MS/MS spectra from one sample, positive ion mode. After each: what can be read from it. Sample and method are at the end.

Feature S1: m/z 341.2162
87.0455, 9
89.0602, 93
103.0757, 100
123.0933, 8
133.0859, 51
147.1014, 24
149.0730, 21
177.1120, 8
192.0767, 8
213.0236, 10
[M+H]+ of C15H32O8; a weak lead is COCCOCCOCCOCCOCCOCCOCCO or something close to it. RT 2.7 min.
Candidates for C15H32O8 [M+H]+, with the chance of each: COCCOCCOCCOCCOCCOCCOCCO: 39%; none of these: 61%
Fragment ions: 87.0455 C4H7O2+; 89.0602 C4H9O2+; 103.0757 C5H11O2+; 147.1014 C7H15O3+; 177.1120 C8H17O4+

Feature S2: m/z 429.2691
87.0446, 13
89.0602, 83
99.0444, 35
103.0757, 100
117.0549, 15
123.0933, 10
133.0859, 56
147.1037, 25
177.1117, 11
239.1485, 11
[M+H]+ of C19H40O10; a weak lead is nonaethylene glycol monomethyl ether, COCCOCCOCCOCCOCCOCCOCCOCCOCCO or something close to it. RT 2.6 min.
Candidates for C19H40O10 [M+H]+, with the chance of each: nonaethylene glycol monomethyl ether, COCCOCCOCCOCCOCCOCCOCCOCCOCCO: 34%; none of these: 66%
Fragment ions: 87.0446 C4H7O2+; 89.0602 C4H9O2+; 99.0444 C5H7O2+; 103.0757 C5H11O2+; 117.0549 C5H9O3+; 177.1117 C8H17O4+; 239.1485 C10H23O6+

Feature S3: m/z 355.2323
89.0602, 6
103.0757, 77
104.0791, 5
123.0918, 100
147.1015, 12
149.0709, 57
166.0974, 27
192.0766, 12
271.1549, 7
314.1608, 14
The ion is C16H35O8+. Much of the strong signal is not assigned to this ion. RT 2.7 min.

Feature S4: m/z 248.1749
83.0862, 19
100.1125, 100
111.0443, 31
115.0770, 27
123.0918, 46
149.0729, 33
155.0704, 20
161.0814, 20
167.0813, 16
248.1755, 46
C14H22N3O+; most likely C14H21N3O as [M+H]+. No structure assigned. RT 2.6 min.
Candidates for C14H21N3O [M+H]+, with the chance of each: 1-(3-amino-4-methylphenyl)-3-cyclohexylurea, Cc1ccc(NC(=O)NC2CCCCC2)cc1N: 11%; 1-(5-amino-2-methylphenyl)-3-cyclohexylurea, Cc1ccc(N)cc1NC(=O)NC1CCCCC1: 9%; 1-(3-amino-2-methylphenyl)-3-cyclohexylurea, Cc1c(N)cccc1NC(=O)NC1CCCCC1: 8%; none of these: 72%
Fragment ions: 83.0862 C6H11+; 100.1125 C6H14N+; 123.0918 C7H11N2+; 248.1755 C14H22N3O+ precursor

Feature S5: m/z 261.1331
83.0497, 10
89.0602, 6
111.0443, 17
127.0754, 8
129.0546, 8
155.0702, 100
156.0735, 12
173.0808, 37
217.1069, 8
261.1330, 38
Probably not a sample metabolite as such: magnesium adduct ion, MgC12H19N3O2+. RT 2.7 min.

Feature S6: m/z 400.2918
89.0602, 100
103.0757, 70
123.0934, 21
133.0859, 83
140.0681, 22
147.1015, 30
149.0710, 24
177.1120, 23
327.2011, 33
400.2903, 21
Ranked ion formulas (unconfirmed): C19H38N5O4+ 0.13. By mass alone: 123.0934 C7H11N2+, 89.0602 C4H9O2+. RT 2.7 min.

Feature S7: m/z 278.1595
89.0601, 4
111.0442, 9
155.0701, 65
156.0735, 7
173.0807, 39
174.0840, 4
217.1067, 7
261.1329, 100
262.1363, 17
[M+NH4]+ of C12H20O6; best candidate, uncertain: 1,4,7,10-tetraoxacyclohexadecane-11,16-dione, O=C1CCCCC(=O)OCCOCCOCCO1. RT 2.7 min.
Candidates for C12H20O6 [M+NH4]+, with the chance of each: 1,4,7,10-tetraoxacyclohexadecane-11,16-dione, O=C1CCCCC(=O)OCCOCCOCCO1: 61%; none of these: 39%
Fragment ions: 89.0601 C4H9O2+; 111.0442 C6H7O2+; 173.0807 C8H13O4+; 217.1067 C10H17O5+ loss of C2H7NO; 261.1329 C12H21O6+ loss of NH3

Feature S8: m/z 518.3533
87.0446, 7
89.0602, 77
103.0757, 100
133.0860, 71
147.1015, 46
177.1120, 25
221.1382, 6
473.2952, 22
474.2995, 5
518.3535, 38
Mass differences fit C2H7N to 473.2952. By mass alone: 89.0602 C4H9O2+, 87.0446 C4H7O2+. RT 2.7 min.

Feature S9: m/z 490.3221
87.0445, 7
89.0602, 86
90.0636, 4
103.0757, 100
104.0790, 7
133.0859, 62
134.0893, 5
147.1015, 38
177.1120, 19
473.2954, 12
Likely COCCOCCOCCOCCOCCOCCOCCOCCOCCOCCO (C21H44O11, [M+NH4]+). RT 2.7 min.
Candidates for C21H44O11 [M+NH4]+, with the chance of each: COCCOCCOCCOCCOCCOCCOCCOCCOCCOCCO: 75%; none of these: 25%
Fragment ions: 87.0445 C4H7O2+; 89.0602 C4H9O2+; 103.0757 C5H11O2+ (piece *CCOCCOC); 147.1015 C7H15O3+ (piece *CCOCCOCCOC); 177.1120 C8H17O4+; 473.2954 C21H45O11+ loss of NH3

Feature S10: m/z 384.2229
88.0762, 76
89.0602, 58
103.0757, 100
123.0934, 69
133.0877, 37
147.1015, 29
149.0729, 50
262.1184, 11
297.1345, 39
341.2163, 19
The ion is C16H34NO9+. A better scan would help confirm this. RT 2.6 min.
Fragment ions: 89.0602 C4H9O2+; 103.0757 C5H11O2+; 147.1015 C7H15O3+; 341.2163 C15H33O8+ loss of HNCO

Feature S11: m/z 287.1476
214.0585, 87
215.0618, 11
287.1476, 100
Ion formula probably C13H20N4NaO2+. Another ion of the same compound would help confirm this. RT 2.7 min.
Fragment ions: 214.0585 C9H9N3NaO2+ loss of C4H11N; 287.1476 C13H20N4NaO2+ precursor

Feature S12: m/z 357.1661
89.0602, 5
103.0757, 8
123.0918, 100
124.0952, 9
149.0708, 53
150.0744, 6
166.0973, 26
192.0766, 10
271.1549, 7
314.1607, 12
Ion formula probably C17H21N6O3+. RT 2.7 min.
Fragment ions: 103.0757 C5H11O2+; 123.0918 C7H11N2+; 149.0708 C8H9N2O+; 166.0973 C8H12N3O+; 192.0766 C9H10N3O2+; 271.1549 C15H19N4O+ loss of C2H2N2O2; 314.1607 C16H20N5O2+ loss of HNCO

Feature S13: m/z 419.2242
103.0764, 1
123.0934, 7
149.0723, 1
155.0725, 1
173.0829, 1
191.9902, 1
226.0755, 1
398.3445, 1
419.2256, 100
The ion is C18H36NaO9+. Another ion of the same compound would help confirm this. RT 2.6 min.

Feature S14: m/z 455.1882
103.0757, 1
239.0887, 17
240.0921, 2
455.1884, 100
Ion formula probably C20H32NaO10+. Another ion of the same compound would help confirm this. RT 2.7 min.
Fragment ions: 103.0757 C5H11O2+; 239.0887 C10H16NaO5+; 455.1884 C20H32NaO10+ precursor

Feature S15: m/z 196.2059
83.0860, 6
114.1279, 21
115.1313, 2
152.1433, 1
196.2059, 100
Likely N,N-Dicyclohexylmethylamine, CN(C1CCCCC1)C1CCCCC1 (C13H25N, [M+H]+). Class: Organonitrogen compounds. RT 2.7 min.
Candidates for C13H25N [M+H]+, with the chance of each: N,N-Dicyclohexylmethylamine, CN(C1CCCCC1)C1CCCCC1: 88%; N-hept-6-enylcyclohexanamine, C=CCCCCCNC1CCCCC1: 5%; none of these: 7%
Fragment ions: 83.0860 C6H11+ (piece *C1CCCCC1); 114.1279 C7H16N+ (piece *N(C)C1CCCCC1); 152.1433 C10H18N+ loss of C3H8; 196.2059 C13H26N+ precursor

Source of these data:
Species: Homo sapiens
Mass spectrometer: Q Exactive
Preparation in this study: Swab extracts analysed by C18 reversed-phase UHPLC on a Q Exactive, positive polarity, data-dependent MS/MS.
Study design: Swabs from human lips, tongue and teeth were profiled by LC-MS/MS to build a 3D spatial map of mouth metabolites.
Method: C18 RP-UHPLC, Q Exactive, positive mode
Material: mouth swab
Title: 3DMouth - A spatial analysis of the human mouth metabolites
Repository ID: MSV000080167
